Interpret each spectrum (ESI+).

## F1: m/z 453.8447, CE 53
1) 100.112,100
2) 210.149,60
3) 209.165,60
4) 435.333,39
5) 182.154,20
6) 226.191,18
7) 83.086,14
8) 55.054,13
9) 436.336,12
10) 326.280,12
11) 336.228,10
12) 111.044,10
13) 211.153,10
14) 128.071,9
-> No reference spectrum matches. No formula scored well. Small ions: 100.112 C6H14N+, 83.086 C6H11+, 55.054 C4H7+. The spectrum may be mixed. Retention time: 845 s.

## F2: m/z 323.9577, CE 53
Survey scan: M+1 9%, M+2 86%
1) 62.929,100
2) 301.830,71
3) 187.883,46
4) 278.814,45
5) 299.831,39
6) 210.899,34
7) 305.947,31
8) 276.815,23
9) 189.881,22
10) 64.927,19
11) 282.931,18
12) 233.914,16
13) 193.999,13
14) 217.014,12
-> Reads as inorganic or metal-containing ion. Confidence 0.65. Retention time: 856 s.

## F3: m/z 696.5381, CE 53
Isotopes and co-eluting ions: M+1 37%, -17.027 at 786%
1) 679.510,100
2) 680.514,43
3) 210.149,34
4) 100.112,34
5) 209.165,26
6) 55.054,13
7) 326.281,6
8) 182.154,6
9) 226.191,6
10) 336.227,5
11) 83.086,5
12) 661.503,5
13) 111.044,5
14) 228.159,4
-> Assigned ions: 679.510 C36H67N6O6+, 210.149 C12H20NO2+. [M+NH4]+ of C36H66N6O6; a weak lead is O=C1CCCCC(=O)NCCCCCCNC(=O)CCCCC(=O)NCCCCCCNC(=O)CCCCC(=O)NCCCCCCN1 or something close to it. Confidence 0.51. Retention time: 861 s.
Structure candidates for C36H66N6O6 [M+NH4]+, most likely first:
- 0.36 O=C1CCCCC(=O)NCCCCCCNC(=O)CCCCC(=O)NCCCCCCNC(=O)CCCCC(=O)NCCCCCCN1
- 0.64 something else

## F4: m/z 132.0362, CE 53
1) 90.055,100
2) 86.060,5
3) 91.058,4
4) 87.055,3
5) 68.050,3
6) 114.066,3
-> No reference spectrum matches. No formula scored well. Small ions: 86.060 C4H8NO+. The spectrum may be mixed. Retention time: 859 s.

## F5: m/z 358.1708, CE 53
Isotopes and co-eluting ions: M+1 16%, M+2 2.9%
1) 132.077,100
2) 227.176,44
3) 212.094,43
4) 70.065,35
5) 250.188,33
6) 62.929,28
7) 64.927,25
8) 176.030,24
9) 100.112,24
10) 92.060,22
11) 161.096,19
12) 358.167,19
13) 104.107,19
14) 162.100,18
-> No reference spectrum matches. No formula scored well. Small ions: 104.107 C5H14NO+, 100.112 C6H14N+, 70.065 C4H8N+. Retention time: 848 s.

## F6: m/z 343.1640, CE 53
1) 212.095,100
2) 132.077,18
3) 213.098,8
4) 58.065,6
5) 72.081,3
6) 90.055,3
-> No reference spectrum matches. No formula scored well. Small ions: 58.065 C3H8N+. The spectrum may be mixed. Retention time: 856 s.

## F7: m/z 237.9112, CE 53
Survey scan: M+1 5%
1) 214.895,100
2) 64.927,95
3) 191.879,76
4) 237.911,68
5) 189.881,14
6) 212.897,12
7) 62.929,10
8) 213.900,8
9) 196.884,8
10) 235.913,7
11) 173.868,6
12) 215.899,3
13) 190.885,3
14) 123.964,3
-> Reads as inorganic or metal-containing ion. Confidence 0.80. Retention time: 847 s.

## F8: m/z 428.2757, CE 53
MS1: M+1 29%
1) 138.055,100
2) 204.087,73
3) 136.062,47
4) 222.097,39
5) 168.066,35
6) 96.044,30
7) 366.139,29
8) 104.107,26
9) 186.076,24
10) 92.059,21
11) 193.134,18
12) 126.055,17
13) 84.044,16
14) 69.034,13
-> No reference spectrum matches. No formula scored well. Small ions: 168.066 C8H10NO3+, 138.055 C7H8NO2+, 136.062 C5H6N5+. Retention time: 845 s.

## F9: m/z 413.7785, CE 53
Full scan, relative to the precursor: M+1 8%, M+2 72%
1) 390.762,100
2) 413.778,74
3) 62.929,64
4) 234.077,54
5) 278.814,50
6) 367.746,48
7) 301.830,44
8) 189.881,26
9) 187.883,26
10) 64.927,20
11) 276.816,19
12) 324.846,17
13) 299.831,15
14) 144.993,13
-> Reads as inorganic or metal-containing ion. Confidence 0.80. Retention time: 849 s.

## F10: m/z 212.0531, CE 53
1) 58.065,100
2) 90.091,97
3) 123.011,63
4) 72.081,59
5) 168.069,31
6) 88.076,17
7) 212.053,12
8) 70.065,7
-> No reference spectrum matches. No formula scored well. Small ions: 88.076 C4H10NO+, 72.081 C4H10N+, 58.065 C3H8N+. The spectrum may be mixed. Retention time: 859 s.

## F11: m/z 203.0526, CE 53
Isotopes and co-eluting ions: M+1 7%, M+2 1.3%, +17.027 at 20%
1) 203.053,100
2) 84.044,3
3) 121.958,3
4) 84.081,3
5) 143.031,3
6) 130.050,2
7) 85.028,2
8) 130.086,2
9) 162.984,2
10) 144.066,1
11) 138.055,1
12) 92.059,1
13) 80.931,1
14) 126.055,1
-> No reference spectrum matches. No formula scored well. Mass differences fit C2H4O2 to 143.031. Small ions: 138.055 C7H8NO2+, 130.050 C5H8NO3+, 84.044 C4H6NO+. Retention time: 855 s.

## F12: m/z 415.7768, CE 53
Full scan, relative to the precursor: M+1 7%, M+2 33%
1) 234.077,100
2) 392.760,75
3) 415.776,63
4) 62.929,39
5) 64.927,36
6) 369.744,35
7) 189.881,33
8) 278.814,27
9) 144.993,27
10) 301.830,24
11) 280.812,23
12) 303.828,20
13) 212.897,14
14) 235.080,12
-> Reads as inorganic or metal-containing ion. Confidence 0.80. Retention time: 849 s.

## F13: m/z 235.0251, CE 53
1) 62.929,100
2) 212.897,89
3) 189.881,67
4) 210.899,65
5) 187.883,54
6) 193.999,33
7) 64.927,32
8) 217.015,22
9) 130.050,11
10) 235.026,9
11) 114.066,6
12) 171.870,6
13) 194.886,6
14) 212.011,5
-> Reads as inorganic or metal-containing ion. Confidence 0.65. The spectrum may be mixed. Retention time: 859 s.

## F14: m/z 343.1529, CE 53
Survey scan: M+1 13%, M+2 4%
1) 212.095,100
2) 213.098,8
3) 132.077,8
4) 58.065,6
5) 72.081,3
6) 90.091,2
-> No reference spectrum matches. Tentative formulas, best first: C14H24N4O4P+ (100% of fragment height). Small ions: 58.065 C3H8N+. Retention time: 852 s.

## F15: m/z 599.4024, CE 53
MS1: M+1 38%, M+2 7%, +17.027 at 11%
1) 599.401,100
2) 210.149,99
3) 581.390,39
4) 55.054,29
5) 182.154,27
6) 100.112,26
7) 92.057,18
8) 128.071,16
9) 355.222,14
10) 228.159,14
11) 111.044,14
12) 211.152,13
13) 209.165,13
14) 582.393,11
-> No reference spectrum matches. No formula scored well. Small ions: 128.071 C6H10NO2+, 100.112 C6H14N+, 55.054 C4H7+. Retention time: 853 s.

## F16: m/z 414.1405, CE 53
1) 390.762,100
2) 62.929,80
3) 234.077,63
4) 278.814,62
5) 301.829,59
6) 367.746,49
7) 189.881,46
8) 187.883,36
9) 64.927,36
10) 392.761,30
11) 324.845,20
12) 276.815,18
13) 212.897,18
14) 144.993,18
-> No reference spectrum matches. No formula scored well. Mass differences fit C6H12O6 to 234.077. The spectrum may be mixed. Retention time: 849 s.

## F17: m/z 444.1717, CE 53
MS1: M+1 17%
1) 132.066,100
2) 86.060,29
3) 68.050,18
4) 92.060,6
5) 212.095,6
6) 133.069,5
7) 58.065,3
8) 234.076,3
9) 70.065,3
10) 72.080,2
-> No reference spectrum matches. No formula scored well. Small ions: 132.066 C5H10NO3+, 86.060 C4H8NO+, 68.050 C4H6N+. Retention time: 857 s.

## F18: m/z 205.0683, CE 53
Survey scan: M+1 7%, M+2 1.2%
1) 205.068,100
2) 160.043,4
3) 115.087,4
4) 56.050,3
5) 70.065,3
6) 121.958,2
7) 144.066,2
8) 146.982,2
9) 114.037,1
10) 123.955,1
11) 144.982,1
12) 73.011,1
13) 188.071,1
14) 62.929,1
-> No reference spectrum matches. No formula scored well. Small ions: 70.065 C4H8N+, 56.050 C3H6N+. Retention time: 847 s.

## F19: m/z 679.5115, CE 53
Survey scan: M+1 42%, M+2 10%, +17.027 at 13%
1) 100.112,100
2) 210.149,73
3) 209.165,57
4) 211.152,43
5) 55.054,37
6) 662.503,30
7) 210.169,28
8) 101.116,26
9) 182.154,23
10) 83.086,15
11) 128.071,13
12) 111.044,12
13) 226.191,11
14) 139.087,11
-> Ion formula probably C36H67N6O6+. This ion alone may not settle the call. Confidence 0.79. Retention time: 862 s.

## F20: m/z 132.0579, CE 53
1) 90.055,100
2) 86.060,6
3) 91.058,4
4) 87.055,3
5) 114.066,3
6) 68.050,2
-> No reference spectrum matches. No formula scored well. The spectrum may be mixed. Retention time: 859 s.

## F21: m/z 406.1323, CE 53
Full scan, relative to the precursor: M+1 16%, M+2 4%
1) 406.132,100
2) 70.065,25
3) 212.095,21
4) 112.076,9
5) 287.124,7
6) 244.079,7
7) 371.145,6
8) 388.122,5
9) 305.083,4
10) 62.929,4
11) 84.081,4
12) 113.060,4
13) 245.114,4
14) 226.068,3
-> Fragments: 388.122 C14H23NNaO10+, 244.079 C8H15NNaO6+, 112.076 C6H10NO+, 70.065 C4H8N+. Ion formula probably C14H25NNaO11+. Confidence 0.84. Retention time: 845 s.
Structure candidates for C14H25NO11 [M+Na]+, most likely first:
- 0.11 Glycan Lacto-N-biose, CC(=O)NC1C(O)OC(CO)C(O)C1OC1OC(CO)C(O)C(O)C1O
- 0.06 beta-GalNAc-(1->4)-Gal, CC(=O)NC1C(OC2C(CO)OC(O)C(O)C2O)OC(CO)C(O)C1O
- 0.03 Gal.beta.1-4GlcNAc, CC(=O)NC1C(O)OC(CO)C(OC2OC(CO)C(O)C(O)C2O)C1O
- 0.80 something else

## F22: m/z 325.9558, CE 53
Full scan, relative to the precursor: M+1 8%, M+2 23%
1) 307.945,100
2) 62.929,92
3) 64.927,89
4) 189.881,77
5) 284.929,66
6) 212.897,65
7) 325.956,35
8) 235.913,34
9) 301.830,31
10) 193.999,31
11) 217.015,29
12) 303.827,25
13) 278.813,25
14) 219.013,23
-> Reads as inorganic or metal-containing ion. Confidence 0.65. Retention time: 860 s.

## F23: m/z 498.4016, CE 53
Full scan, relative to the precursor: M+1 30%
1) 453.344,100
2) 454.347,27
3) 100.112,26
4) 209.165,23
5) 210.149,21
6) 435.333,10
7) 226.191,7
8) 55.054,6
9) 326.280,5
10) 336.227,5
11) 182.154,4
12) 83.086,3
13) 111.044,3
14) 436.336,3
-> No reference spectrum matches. No formula scored well. Mass differences fit C2H7N to 453.344. Small ions: 100.112 C6H14N+, 55.054 C4H7+. Retention time: 845 s.

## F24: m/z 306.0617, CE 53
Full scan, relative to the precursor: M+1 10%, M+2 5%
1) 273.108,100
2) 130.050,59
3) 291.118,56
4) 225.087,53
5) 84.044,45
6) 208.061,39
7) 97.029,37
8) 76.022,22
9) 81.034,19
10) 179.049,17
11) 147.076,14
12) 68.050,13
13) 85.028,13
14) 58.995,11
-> Composition C9H17NNaO7S+; not identified further. A better scan would help confirm this. Retention time: 852 s.

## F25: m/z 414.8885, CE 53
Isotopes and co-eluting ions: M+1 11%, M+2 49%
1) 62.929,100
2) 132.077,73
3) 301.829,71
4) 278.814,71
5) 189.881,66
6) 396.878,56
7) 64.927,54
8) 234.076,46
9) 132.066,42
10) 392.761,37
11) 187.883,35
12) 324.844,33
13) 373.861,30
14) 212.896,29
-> Reads as inorganic or metal-containing ion. Confidence 0.65. Retention time: 857 s.

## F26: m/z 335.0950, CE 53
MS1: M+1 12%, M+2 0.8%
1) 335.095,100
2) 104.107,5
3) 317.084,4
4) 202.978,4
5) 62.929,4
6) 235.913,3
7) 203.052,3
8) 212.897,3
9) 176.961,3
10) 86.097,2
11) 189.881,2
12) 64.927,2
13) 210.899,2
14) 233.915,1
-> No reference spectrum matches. No formula scored well. Mass differences fit H2O to 317.084, C5H8O4 to 203.052. Small ions: 104.107 C5H14NO+, 86.097 C5H12N+. Retention time: 848 s.

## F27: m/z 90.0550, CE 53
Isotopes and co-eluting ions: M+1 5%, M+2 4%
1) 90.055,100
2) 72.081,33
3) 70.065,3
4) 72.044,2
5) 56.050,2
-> Composition C3H8NO2+; not identified further. May be an in-source fragment. Retention time: 862 s.

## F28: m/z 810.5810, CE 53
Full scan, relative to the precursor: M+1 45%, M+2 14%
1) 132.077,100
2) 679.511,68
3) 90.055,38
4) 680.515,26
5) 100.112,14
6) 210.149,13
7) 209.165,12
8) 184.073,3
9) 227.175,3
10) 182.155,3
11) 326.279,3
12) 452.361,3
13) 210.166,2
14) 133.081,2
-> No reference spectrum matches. No formula scored well. Small ions: 100.112 C6H14N+, 90.055 C3H8NO2+. Retention time: 862 s.

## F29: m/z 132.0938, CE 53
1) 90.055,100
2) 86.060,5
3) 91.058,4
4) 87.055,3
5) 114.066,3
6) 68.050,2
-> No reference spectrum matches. No formula scored well. The spectrum may be mixed. Retention time: 858 s.

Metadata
Acquired on: Thermo Q Exactive Orbitrap
Run type: pooled QC
Method: MS/MS positive mode
Sample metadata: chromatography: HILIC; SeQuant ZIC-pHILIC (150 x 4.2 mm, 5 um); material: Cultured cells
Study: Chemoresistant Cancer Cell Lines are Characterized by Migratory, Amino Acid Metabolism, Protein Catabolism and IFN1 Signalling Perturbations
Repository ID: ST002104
